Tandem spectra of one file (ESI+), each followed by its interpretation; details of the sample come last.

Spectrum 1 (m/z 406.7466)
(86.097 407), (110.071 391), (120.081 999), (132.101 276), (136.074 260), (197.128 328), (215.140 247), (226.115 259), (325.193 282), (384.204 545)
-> Small ions: 120.081 C8H10N+, 86.097 C5H12N+. Retention 3.8 min.

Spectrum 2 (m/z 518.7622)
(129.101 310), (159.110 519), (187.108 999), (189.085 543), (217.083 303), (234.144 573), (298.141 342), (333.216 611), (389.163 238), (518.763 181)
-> Unknown. Retention 2.6 min.

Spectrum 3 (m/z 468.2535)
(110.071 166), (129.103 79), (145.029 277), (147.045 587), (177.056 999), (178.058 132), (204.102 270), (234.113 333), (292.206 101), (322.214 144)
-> Tentatively COc1cc(C=CC(=O)NCCCCNCCCNC(=O)C=Cc2ccc(O)cc2)ccc1O or a related isomer (C26H33N3O5, [M+H]+). Retention 3.7 min.
Candidates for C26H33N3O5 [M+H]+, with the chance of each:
COc1cc(C=CC(=O)NCCCCNCCCNC(=O)C=Cc2ccc(O)cc2)ccc1O: 6%
COc1cc(C=CC(=O)NCCCNCCCCNC(=O)C=Cc2ccc(O)cc2)ccc1O: 5%
COc1cc(C=CC(=O)N(CCCCN)CCCNC(=O)C=Cc2ccc(O)cc2)ccc1O: 4%
COc1cc(C=CC(=O)N(CCCN)CCCCNC(=O)C=Cc2ccc(O)cc2)ccc1O: 4%
COc1cc(C=CC(=O)NCCCN(CCCCN)C(=O)C=Cc2ccc(O)cc2)ccc1O: 3%
other: 78%
Annotated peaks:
m/z 110.071 C5H8N3+
m/z 129.103 C6H13N2O+
m/z 145.029 C9H5O2+
m/z 147.045 C9H7O2+
m/z 177.056 C13H7N+•
m/z 204.102 C12H14NO2+
m/z 234.113 C13H16NO3+
m/z 292.206 C21H26N+

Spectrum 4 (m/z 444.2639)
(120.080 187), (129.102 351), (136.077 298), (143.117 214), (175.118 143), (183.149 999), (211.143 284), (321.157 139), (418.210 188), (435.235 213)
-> Small ions: 120.080 C8H10N+. Retention 3.3 min.

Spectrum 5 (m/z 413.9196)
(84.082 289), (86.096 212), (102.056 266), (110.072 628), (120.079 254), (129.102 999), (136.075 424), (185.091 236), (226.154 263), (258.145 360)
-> Small ions: 86.096 C5H12N+, 84.082 C5H10N+. Retention 3.1 min.

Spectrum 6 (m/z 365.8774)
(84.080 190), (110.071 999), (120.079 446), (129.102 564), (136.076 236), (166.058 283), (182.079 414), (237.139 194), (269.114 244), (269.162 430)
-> Small ions: 136.076 C8H10NO+, 84.080 C5H10N+. Retention 2.7 min.

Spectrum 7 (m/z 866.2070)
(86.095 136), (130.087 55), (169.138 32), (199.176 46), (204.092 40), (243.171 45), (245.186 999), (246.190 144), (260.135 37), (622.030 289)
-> Small ions: 130.087 C6H12NO2+, 86.095 C5H12N+. Retention 3.1 min.

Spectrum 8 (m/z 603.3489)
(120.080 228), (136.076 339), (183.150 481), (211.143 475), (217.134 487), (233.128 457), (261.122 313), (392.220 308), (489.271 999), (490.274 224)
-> Tentative composition C30H47N6O7+. Retention 3.9 min.
Annotated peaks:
m/z 120.080 C8H10N+
m/z 136.076 C8H10NO+
m/z 183.150 C10H19N2O+
m/z 211.143 C11H19N2O2+
m/z 217.134 C13H17N2O+
m/z 233.128 C13H17N2O2+
m/z 261.122 C14H17N2O3+
m/z 489.271 C25H37N4O6+

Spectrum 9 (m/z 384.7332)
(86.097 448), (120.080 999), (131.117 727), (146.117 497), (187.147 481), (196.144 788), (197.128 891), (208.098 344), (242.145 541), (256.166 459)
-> Small ions: 120.080 C8H10N+, 86.097 C5H12N+. Retention 3.8 min.

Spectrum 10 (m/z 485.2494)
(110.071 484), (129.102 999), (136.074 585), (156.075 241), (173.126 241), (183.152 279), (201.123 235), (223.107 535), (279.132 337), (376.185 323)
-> No confident match or formula. Retention 3.3 min.

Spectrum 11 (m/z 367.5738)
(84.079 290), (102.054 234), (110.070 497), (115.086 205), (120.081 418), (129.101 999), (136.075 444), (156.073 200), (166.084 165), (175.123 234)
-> Small ions: 120.081 C8H10N+, 115.086 C5H11N2O+, 102.054 C4H8NO2+. Retention 2.7 min.

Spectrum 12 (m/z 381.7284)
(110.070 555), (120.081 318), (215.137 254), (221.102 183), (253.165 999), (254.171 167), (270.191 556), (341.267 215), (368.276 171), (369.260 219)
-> Small ions: 120.081 C8H10N+. Retention 3.0 min.

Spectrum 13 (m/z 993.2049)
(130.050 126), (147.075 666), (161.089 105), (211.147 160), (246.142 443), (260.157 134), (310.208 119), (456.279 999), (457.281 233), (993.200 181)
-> Small ions: 147.075 C5H11N2O3+, 130.050 C5H8NO3+. Retention 3.9 min.

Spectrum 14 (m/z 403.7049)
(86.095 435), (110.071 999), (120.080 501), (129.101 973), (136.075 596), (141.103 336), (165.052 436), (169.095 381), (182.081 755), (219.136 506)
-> Small ions: 141.103 C7H13N2O+, 86.095 C5H12N+. Retention 3.2 min.

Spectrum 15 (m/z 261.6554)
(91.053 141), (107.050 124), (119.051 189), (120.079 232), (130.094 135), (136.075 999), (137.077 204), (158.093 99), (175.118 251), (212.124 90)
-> No confident match or formula. Retention 3.1 min.

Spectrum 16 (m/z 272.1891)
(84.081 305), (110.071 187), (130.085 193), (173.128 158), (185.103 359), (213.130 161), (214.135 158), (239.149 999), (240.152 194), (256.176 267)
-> Small ions: 84.081 C5H10N+. Retention 2.7 min.

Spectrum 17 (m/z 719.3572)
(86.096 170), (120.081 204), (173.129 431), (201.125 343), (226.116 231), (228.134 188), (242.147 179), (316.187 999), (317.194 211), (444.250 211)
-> Small ions: 120.081 C8H10N+, 86.096 C5H12N+. Retention 3.7 min.

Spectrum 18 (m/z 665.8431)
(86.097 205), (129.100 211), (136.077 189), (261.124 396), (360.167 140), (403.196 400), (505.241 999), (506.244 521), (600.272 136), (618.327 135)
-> Small ions: 136.077 C8H10NO+, 86.097 C5H12N+. Retention 3.8 min.

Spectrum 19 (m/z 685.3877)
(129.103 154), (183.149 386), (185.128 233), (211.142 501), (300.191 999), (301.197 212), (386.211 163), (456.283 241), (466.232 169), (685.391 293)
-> Small ions: 129.103 C6H13N2O+. Retention 3.3 min.

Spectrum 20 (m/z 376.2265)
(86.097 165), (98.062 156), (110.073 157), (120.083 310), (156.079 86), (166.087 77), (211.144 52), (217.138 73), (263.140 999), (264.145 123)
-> Small ions: 166.087 C9H12NO2+, 86.097 C5H12N+. Retention 3.7 min.

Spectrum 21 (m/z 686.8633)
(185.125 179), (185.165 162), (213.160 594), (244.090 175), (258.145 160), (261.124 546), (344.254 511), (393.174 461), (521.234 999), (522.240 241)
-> No annotation. Retention 3.6 min.

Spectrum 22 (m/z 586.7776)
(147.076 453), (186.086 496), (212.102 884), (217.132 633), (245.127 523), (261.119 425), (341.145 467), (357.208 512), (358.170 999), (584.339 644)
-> Small ions: 147.076 C5H11N2O3+. Retention 3.0 min.

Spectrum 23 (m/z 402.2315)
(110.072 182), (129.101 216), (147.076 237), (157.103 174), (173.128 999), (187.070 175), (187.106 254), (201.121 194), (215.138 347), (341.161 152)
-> Small ions: 147.076 C5H11N2O3+. Retention 2.6 min.

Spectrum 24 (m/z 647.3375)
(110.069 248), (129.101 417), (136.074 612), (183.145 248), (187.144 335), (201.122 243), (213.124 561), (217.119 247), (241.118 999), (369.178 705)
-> Not annotated. Retention 3.9 min.

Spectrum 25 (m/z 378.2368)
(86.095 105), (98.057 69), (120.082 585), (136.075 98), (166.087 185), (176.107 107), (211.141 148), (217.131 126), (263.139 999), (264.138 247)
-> Tentative composition C20H32N3O4+. A better scan would help confirm this. Retention 3.7 min.
Candidates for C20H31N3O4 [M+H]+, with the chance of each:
Phe-Val-Ile, CCC(C)C(NC(=O)C(NC(=O)C(N)Cc1ccccc1)C(C)C)C(=O)O: 7%
Phe-Ile-Val, CCC(C)C(NC(=O)C(N)Cc1ccccc1)C(=O)NC(C(=O)O)C(C)C: 4%
Phe-Leu-Val, CC(C)CC(NC(=O)C(N)Cc1ccccc1)C(=O)NC(C(=O)O)C(C)C: 3%
other: 86%
Annotated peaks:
m/z 86.095 C5H12N+
m/z 120.082 C8H10N+
m/z 136.075 C8H10NO+
m/z 166.087 C9H12NO2+
m/z 176.107 C11H14NO+
m/z 263.139 C14H19N2O3+
m/z 264.138 C18H18NO+

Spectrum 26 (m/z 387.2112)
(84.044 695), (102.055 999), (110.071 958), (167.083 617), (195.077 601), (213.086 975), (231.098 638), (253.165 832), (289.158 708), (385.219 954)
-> Small ions: 102.055 C4H8NO2+, 84.044 C4H6NO+. Retention 3.0 min.

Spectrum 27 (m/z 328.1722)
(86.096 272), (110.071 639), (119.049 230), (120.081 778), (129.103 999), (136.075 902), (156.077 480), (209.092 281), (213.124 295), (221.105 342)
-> Small ions: 129.103 C6H13N2O+, 120.081 C8H10N+, 86.096 C5H12N+. Retention 2.7 min.

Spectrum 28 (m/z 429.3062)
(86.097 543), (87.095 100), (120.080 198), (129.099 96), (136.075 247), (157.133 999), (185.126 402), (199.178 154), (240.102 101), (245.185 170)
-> Tentative composition C21H41N4O5+. Retention 3.8 min.
Annotated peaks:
m/z 86.097 C5H12N+
m/z 120.080 C8H10N+
m/z 136.075 C8H10NO+
m/z 157.133 C8H17N2O+
m/z 245.185 C12H25N2O3+

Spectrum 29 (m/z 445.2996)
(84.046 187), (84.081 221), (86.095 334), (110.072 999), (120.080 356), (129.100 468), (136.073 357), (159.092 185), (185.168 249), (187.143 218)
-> Small ions: 86.095 C5H12N+, 84.081 C5H10N+. Retention 3.6 min.

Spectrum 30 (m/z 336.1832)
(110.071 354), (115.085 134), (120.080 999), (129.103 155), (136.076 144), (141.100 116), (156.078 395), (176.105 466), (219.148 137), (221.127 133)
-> Small ions: 129.103 C6H13N2O+, 120.080 C8H10N+, 115.085 C5H11N2O+. Retention 2.8 min.

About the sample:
Source: Mus musculus
Mass spectrometer: maXis
Study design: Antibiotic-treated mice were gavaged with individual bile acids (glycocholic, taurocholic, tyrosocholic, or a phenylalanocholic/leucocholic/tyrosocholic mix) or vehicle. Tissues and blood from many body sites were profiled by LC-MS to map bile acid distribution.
Sample metadata: background: antibiotic treated (ampicillin, vancomycin, neomycin, metronidazole); health: healthy; extract: methanol-water (7:3); treatment: gavage of Taurocholic acid; method: C18 reverse phase, ESI positive, maXis Impact HD; material: stomach
Title: Antibiotic Mice All Tissue
Keywords: Antibiotics, Bile Acids, Mice tissue
MassIVE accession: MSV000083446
